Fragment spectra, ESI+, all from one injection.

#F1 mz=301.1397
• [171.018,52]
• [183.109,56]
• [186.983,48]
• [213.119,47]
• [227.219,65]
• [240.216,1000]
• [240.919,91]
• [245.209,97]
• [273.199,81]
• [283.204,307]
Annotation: Ion formula probably C16H22NaO4+. This ion alone may not settle the call. RT = 18.3 min

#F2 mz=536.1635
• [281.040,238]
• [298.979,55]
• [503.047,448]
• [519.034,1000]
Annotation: Likely siloxane background ion. A better scan would help confirm this. RT = 18.5 min

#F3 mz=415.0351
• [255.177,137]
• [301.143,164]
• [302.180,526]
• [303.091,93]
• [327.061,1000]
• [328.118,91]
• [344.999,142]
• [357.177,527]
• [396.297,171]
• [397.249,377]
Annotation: Likely inorganic or metal-containing ion. A better scan would help confirm this. RT = 18.5 min

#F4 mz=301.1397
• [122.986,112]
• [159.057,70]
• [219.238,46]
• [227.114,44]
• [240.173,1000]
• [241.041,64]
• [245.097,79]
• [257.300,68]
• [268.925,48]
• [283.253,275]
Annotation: Composition C16H22NaO4+; not identified further. This ion alone may not settle the call. RT = 18.7 min

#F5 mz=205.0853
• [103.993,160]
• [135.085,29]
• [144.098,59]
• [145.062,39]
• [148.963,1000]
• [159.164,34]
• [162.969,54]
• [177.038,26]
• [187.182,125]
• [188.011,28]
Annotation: Ion formula probably C12H13O3+. A better scan would help confirm this. Some main peaks are unassigned, so the spectrum may be mixed. RT = 18.9 min

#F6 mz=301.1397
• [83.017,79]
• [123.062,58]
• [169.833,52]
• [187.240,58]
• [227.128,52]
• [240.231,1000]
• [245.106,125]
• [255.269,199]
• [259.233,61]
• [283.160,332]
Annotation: Composition C16H22NaO4+; not identified further. This ion alone may not settle the call. RT = 19.1 min

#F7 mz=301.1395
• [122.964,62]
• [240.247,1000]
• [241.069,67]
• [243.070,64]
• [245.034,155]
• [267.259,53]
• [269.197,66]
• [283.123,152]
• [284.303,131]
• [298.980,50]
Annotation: Composition C16H22NaO4+; not identified further. This ion alone may not settle the call. RT = 19.5 min

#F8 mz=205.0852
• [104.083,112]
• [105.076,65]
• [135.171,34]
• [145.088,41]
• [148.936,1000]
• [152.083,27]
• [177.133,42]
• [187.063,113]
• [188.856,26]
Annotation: Ion formula probably C12H13O3+. A better scan would help confirm this. Some main peaks are unassigned, so the spectrum may be mixed. RT = 20.3 min

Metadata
Mass spectrometer: LTQ Velos ETD
This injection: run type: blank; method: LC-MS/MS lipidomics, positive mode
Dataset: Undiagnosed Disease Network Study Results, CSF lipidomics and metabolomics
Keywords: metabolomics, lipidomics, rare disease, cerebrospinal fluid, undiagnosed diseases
